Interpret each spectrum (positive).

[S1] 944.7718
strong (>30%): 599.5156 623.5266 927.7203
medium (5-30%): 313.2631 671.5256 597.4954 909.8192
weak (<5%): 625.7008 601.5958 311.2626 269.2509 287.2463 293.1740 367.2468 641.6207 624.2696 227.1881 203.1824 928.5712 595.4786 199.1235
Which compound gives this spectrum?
Tentative composition C61H102NO6+. Eluted at 27.0 min.

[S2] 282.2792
strong (>30%): 282.2799 [C18H36NO+ precursor]
medium (5-30%): 265.2534 [C18H33O+ (loss of NH3)] 247.2429 [C18H31+ (loss of H2O + NH3)] 97.1014 [C7H13+ (loss of C11H23NO)] 111.1171 [C8H15+ (loss of C10H21NO)] 114.0916 [C6H12NO+ (loss of C12H24)] 128.1073 [C7H14NO+ (loss of C11H22)] 135.1172 [C10H15+ (loss of C8H21NO)] 95.0856 [C7H11+ (loss of C11H25NO)] 149.1329 [C11H17+ (loss of C7H19NO)] 142.1230 [C8H16NO+ (loss of C10H20)]
weak (<5%): 100.0758 [C5H10NO+ (loss of C13H26)] 163.1486 109.1014 [C8H13+ (loss of C10H23NO)] 121.1013 [C9H13+ (loss of C9H23NO)] 156.1387 [C9H18NO+ (loss of C9H18)] 177.1643 125.0964 [C8H13O+ (loss of C10H23N)] 123.1171 [C9H15+ (loss of C9H21NO)] 139.1119 [C9H15O+ (loss of C9H21N)] 170.1544 [C10H20NO+ (loss of C8H16)] 184.1700 [C11H22NO+ (loss of C7H14)]
What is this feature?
Tentatively the lipid FA 18:1 amide (C18H35NO, [M+H]+). Estimated probability 0.61. Eluted at 27.0 min.

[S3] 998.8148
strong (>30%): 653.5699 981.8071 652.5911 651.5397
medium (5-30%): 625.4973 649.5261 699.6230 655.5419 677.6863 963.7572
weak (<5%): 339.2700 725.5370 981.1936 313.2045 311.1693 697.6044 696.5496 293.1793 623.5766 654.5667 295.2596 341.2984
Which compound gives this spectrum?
Tentative composition C65H108NO6+. This scan alone may not settle the call. Eluted at 27.3 min.

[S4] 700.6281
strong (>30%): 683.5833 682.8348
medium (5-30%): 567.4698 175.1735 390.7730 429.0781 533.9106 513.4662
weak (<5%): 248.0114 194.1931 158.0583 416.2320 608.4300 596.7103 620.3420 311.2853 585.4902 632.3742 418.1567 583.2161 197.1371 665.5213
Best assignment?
Tentative composition C42H86NO4S+. This scan alone may not settle the call. Eluted at 27.3 min.

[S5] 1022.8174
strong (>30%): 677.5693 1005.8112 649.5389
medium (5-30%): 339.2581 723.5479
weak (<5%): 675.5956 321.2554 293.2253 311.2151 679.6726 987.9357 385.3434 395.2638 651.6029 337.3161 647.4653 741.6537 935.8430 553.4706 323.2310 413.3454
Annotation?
Tentative composition C67H108NO6+. Eluted at 27.1 min.

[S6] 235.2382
strong (>30%): 118.1228 [C6H16NO+ (loss of C6H15NO)]
medium (5-30%): 132.1387 [C7H18NO+ (loss of C5H13NO)]
weak (<5%): 164.8761 213.2110 190.1113
Which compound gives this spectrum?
Ion formula C12H31N2O2+; adduct and structure open. This scan alone may not settle the call. Estimated probability 0.95. Eluted at 27.1 min.

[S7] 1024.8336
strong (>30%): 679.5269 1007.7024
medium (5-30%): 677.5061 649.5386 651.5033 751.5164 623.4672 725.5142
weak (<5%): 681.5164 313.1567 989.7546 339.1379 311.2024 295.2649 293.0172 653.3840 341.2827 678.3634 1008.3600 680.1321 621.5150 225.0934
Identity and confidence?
Tentative composition C67H110NO6+. Eluted at 27.5 min.

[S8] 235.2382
strong (>30%): 118.1228 [C6H16NO+ (loss of C6H15NO)]
medium (5-30%): 132.1385 [C7H18NO+ (loss of C5H13NO)]
weak (<5%): 231.2235 102.8531 181.1873 103.9527 90.0108
Best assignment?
Tentative composition C12H31N2O2+. Estimated probability 0.86. Eluted at 27.4 min.

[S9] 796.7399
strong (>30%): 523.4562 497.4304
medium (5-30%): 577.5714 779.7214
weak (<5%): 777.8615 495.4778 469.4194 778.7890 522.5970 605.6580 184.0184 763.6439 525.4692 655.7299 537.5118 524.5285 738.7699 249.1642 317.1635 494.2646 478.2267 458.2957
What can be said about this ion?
Tentative composition C49H98NO6+. Eluted at 27.2 min.

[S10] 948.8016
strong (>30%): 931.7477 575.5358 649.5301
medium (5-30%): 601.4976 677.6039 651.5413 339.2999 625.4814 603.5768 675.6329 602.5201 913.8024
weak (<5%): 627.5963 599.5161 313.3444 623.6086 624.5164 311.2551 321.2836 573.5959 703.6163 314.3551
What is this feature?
Tentative composition C61H106NO6+. Eluted at 27.4 min.

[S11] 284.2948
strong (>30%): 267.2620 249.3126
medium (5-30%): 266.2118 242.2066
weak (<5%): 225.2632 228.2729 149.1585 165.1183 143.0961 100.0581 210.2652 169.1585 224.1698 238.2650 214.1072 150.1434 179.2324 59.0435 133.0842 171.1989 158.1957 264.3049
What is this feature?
Tentative composition C18H38NO+. Much of the strong signal is not assigned to this ion. Eluted at 27.2 min.

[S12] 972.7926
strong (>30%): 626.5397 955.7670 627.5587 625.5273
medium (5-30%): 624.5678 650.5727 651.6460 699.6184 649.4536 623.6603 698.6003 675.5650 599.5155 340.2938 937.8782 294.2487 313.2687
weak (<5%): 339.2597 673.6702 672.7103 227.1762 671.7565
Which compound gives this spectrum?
Tentative composition C63H104NO6+. The selected precursor is its M+2 isotope peak. Estimated probability 0.76. Eluted at 27.0 min.

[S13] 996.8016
strong (>30%): 651.4993 [C42H67O5+] 979.6974 623.4435
medium (5-30%): 649.5649 [C40H75NO5+•] 313.1554 723.4711 653.5448 697.5392 [C44H73O6+]
weak (<5%): 293.0839 339.2318 961.7244 311.2168 321.1966 385.2819 652.4127 241.1060 239.0795 621.4644 309.1949 251.0539 625.6364 395.2673
Annotation?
Tentative composition C65H106NO6+. Eluted at 27.1 min.

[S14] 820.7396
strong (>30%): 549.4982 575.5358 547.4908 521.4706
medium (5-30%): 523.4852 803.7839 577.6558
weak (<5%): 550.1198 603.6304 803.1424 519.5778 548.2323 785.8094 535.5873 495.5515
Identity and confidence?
Ion formula C51H98NO6+; adduct and structure open. Eluted at 27.4 min.

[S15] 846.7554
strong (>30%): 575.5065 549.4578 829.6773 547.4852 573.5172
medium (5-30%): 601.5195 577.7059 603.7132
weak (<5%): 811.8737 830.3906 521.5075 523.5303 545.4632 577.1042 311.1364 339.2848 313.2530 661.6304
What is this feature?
Ion formula C53H100NO6+; adduct and structure open. Eluted at 27.5 min.

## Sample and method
Organism: Homo sapiens
Instrument: LTQ Orbitrap Velos
Strain: HEK293T-ACE2
Material: cells
Treatment: mock infection
Data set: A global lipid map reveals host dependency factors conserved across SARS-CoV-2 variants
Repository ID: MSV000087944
